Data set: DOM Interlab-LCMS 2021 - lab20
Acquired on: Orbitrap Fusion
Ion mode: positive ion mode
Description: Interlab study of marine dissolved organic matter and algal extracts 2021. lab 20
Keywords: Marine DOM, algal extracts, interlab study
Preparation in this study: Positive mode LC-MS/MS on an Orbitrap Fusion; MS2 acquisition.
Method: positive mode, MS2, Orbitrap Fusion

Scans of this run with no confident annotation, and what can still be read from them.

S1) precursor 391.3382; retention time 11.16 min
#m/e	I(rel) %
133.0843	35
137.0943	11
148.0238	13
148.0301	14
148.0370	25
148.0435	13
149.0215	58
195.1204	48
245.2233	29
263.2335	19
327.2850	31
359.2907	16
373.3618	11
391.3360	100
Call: Composition C22H47O5+; not identified further.

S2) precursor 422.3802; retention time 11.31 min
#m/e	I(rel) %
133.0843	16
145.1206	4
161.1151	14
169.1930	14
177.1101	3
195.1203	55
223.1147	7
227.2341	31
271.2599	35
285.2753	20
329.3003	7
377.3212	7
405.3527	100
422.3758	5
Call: Ion formula probably C23H52NO5+. Confidence 0.80.
Possible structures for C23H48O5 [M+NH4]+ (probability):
  38% 2-[2-[2-(2-pentadecoxyethoxy)ethoxy]ethoxy]ethanol, CCCCCCCCCCCCCCCOCCOCCOCCOCCO
  62% something else
Peak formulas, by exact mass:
  161.1151 C8H17O3+
  169.1930 C12H25+
  195.1203 C8H19O5+
  227.2341 C15H31O+
  329.3003 C20H41O3+
  377.3212 C21H45O5+
  405.3527 C23H49O5+
  422.3758 C23H52NO5+ precursor

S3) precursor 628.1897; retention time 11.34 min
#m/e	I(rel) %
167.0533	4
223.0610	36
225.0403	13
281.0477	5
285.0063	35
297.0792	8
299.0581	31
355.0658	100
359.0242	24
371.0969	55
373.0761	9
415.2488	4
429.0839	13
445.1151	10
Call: Likely siloxane background ion. Confidence 0.95.

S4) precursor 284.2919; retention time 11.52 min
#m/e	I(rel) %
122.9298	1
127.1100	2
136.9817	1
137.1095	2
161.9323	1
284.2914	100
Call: Composition C18H38NO+; not identified further.

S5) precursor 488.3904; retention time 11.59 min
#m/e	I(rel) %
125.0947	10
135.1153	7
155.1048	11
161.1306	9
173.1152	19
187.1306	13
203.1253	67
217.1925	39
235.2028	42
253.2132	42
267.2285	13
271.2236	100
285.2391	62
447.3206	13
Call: C27H54NO6+; most likely C27H50O6 as [M+NH4]+. No structure assigned. Confidence 0.88.
Peak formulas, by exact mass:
  125.0947 C8H13O+
  135.1153 C10H15+
  155.1048 C9H15O2+
  161.1306 C12H17+
  173.1152 C9H17O3+
  187.1306 C10H19O3+
  203.1253 C10H19O4+
  217.1925 C16H25+
  235.2028 C16H27O+
  253.2132 C16H29O2+
  267.2285 C17H31O2+
  271.2236 C16H31O3+
  285.2391 C17H33O3+

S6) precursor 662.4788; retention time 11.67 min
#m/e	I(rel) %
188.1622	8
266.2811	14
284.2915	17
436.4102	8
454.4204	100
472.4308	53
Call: Ion formula probably C35H68NO10+. Confidence 0.64.
Peak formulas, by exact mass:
  188.1622 C10H22NO2+
  266.2811 C18H36N+
  284.2915 C18H38NO+
  436.4102 C28H54NO2+
  454.4204 C28H56NO3+
  472.4308 C28H58NO4+

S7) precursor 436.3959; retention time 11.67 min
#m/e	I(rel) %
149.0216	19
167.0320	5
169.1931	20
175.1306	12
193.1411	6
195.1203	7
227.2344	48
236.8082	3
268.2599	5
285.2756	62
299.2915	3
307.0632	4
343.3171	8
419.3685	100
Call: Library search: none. No formula scored well. Neutral losses: NH3 to 419.3685. Small ions: 169.1931 C12H25+.

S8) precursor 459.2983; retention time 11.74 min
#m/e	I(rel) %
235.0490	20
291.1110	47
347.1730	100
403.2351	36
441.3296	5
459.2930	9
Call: Ion formula probably C28H44O3P+. Likely class: Benzene and substituted derivatives. Confidence 0.78.
Possible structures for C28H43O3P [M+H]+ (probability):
  45% bis(2,4-ditert-butylphenyl) hydrogen phosphite, CC(C)(C)c1ccc(OP(O)Oc2ccc(C(C)(C)C)cc2C(C)(C)C)c(C(C)(C)C)c1
  55% something else
Peak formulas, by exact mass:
  235.0490 C12H12O3P+
  291.1110 C16H20O3P+
  347.1730 C20H28O3P+
  403.2351 C24H36O3P+
  459.2930 C28H44O3P+ precursor

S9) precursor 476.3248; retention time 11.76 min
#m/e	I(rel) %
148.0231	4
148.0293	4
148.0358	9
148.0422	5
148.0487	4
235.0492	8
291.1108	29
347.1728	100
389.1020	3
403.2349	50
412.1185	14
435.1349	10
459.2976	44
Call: Ion formula probably C28H47NO3P+. Likely class: Benzene and substituted derivatives. Confidence 0.72.
Possible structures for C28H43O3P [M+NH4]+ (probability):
  44% bis(2,4-ditert-butylphenyl) hydrogen phosphite, CC(C)(C)c1ccc(OP(O)Oc2ccc(C(C)(C)C)cc2C(C)(C)C)c(C(C)(C)C)c1
  56% something else
Peak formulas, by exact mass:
  235.0492 C12H12O3P+
  291.1108 C16H20O3P+
  347.1728 C20H28O3P+
  403.2349 C24H36O3P+
  459.2976 C28H44O3P+

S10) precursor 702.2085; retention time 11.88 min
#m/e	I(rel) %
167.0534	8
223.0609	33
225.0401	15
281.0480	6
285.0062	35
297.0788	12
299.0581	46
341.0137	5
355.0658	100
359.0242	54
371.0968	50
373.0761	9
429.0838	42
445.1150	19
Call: Likely siloxane background ion. Confidence 0.95.

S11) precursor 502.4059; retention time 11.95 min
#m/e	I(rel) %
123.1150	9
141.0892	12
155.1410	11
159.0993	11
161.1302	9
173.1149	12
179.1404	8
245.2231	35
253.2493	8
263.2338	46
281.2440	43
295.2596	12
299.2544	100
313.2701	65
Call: Ion formula probably C28H56NO6+. Confidence 0.56.
Peak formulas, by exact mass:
  123.1150 C9H15+
  141.0892 C8H13O2+
  155.1410 C10H19O+
  159.0993 C8H15O3+
  161.1302 C12H17+
  173.1149 C9H17O3+
  179.1404 C12H19O+
  245.2231 C18H29+
  253.2493 C17H33O+
  263.2338 C18H31O+
  281.2440 C18H33O2+
  295.2596 C19H35O2+
  299.2544 C18H35O3+
  313.2701 C19H37O3+

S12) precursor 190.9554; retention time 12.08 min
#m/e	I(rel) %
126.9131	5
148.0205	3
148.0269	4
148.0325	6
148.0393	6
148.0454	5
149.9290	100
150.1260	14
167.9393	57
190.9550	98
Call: Likely inorganic or metal-containing ion. Confidence 0.80.

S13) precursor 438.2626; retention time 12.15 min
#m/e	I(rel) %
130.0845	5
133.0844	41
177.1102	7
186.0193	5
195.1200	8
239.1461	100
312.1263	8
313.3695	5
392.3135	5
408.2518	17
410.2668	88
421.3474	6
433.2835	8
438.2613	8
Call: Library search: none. No formula scored well. Neutral losses: CO to 410.2668, CH2O to 408.2518. Small ions: 133.0844 C6H13O3+, 130.0845 C6H12NO2+.

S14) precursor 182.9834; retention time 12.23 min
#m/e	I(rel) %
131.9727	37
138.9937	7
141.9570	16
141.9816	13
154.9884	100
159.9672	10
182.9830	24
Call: Likely inorganic or metal-containing ion. Confidence 0.80.

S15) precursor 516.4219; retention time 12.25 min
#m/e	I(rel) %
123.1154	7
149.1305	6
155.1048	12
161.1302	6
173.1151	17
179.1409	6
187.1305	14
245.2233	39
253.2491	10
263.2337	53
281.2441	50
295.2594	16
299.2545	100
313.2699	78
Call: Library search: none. Tentative formulas, best first: C29H58NO6+ 0.61. If right, neutral C29H54O6, [M+NH4]+. If C29H58NO6+: peaks explained: 313.2699 C19H37O3+, 299.2545 C18H35O3+, 295.2594 C19H35O2+, 281.2441 C18H33O2+, 263.2337 C18H31O+, 253.2491 C17H33O+, 245.2233 C18H29+, 187.1305 C10H19O3+, 179.1409 C12H19O+, 173.1151 C9H17O3+, 161.1302 C12H17+, 155.1048 C9H15O2+, 149.1305 C11H17+, 123.1154 C9H15+.

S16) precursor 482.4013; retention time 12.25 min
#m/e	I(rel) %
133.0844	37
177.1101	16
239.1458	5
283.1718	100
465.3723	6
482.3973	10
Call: C25H56NO7+; most likely C25H52O7 as [M+NH4]+. No structure assigned. Confidence 0.85.
Possible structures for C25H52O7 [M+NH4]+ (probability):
  24% CCCCCCCCCCCCCOCCOCCOCCOCCOCCOCCO
  8% CCCCCCCCCCCC(C)OCCOCCOCCOCCOCCOCCO (in silico)
  68% something else
Peak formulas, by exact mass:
  239.1458 C10H23O6+
  283.1718 C12H27O7+
  465.3723 C25H53O7+
  482.3973 C25H56NO7+ precursor

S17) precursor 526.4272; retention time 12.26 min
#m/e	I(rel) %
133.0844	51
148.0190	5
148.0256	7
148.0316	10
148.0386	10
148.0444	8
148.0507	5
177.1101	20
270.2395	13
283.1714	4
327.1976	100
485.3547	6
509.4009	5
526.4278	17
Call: C27H60NO8+; most likely C27H56O8 as [M+NH4]+. No structure assigned. Likely class: Organooxygen compounds. A better scan would help confirm this. Confidence 0.84.
Peak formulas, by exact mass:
  270.2395 C16H32NO2+
  283.1714 C12H27O7+
  327.1976 C14H31O8+
  526.4278 C27H60NO8+ precursor

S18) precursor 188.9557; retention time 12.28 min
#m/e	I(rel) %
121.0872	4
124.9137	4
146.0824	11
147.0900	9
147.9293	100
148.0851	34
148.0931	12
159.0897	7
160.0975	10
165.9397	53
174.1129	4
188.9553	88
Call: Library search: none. No formula scored well.

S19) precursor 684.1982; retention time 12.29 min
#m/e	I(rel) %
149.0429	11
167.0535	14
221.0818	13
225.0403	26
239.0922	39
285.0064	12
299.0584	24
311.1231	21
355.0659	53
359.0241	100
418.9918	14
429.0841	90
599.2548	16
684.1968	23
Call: Likely siloxane background ion. Confidence 0.95.

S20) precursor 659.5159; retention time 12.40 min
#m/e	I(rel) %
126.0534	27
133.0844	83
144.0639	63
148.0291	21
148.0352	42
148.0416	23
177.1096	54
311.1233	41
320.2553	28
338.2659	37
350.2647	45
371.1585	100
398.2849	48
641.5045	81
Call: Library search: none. No formula scored well. Neutral losses: H2O to 641.5045. Small ions: 144.0639 C6H10NO3+, 133.0844 C6H13O3+, 126.0534 C6H8NO2+.

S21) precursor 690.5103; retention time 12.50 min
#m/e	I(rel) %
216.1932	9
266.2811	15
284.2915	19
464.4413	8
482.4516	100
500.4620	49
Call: Probably HexCer 31:1;O4, C37H71NO10, as [M+H]+. Confidence 0.79.
Peak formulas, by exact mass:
  216.1932 C12H26NO2+
  266.2811 C18H36N+
  284.2915 C18H38NO+
  464.4413 C30H58NO2+
  482.4516 C30H60NO3+
  500.4620 C30H62NO4+

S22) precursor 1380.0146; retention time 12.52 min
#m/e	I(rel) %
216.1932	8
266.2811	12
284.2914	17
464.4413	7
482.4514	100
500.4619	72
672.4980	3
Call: Tentatively the lipid HexCer 31:1;O4 (C37H71NO10, [2M+H]+). This ion alone may not settle the call. Confidence 0.53.
Peak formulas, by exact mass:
  216.1932 C12H26NO2+
  266.2811 C18H36N+
  284.2914 C18H38NO+
  464.4413 C30H58NO2+
  482.4514 C30H60NO3+
  500.4619 C30H62NO4+

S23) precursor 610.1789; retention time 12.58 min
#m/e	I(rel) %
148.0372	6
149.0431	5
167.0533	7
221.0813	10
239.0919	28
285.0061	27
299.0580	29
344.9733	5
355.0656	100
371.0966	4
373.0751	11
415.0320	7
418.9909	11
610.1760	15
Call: Likely siloxane background ion. Confidence 0.95.

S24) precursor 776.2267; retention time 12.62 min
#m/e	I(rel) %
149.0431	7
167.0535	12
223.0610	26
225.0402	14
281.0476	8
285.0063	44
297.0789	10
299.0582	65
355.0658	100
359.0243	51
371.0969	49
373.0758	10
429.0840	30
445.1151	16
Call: Likely siloxane background ion. Confidence 0.95.

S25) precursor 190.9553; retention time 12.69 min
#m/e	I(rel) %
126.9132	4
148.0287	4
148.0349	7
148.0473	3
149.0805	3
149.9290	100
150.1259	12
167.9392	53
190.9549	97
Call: Likely inorganic or metal-containing ion. Confidence 0.80.

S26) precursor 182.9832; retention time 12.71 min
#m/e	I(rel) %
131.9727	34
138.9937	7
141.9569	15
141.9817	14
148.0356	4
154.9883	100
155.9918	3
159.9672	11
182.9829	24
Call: Likely inorganic or metal-containing ion. A better scan would help confirm this. Confidence 0.78.

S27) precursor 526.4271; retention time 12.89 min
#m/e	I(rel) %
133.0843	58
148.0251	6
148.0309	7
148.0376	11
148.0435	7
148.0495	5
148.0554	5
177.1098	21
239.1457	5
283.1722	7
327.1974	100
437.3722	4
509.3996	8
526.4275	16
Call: C27H60NO8+; most likely C27H56O8 as [M+NH4]+. No structure assigned. A better scan would help confirm this. Confidence 0.75.
Peak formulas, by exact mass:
  239.1457 C10H23O6+
  283.1722 C12H27O7+
  327.1974 C14H31O8+
  509.3996 C27H57O8+
  526.4275 C27H60NO8+ precursor

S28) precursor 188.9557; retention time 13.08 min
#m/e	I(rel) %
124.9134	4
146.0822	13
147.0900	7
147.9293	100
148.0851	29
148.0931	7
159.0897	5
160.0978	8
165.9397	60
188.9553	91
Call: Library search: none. No formula scored well.

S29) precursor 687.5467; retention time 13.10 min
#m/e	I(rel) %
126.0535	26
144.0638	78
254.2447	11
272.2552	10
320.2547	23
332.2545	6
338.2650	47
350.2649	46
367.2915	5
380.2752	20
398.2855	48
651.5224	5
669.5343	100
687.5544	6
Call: C38H75N2O8+; most likely C38H74N2O8 as [M+H]+. No structure assigned. A better scan would help confirm this. Confidence 0.74.
Peak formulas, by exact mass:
  126.0535 C6H8NO2+
  144.0638 C6H10NO3+
  254.2447 C16H32NO+
  272.2552 C16H34NO2+
  320.2547 C20H34NO2+
  332.2545 C21H34NO2+
  338.2650 C20H36NO3+
  350.2649 C21H36NO3+
  367.2915 C21H39N2O3+
  398.2855 C22H40NO5+
  651.5224 C38H71N2O6+
  669.5343 C38H73N2O7+
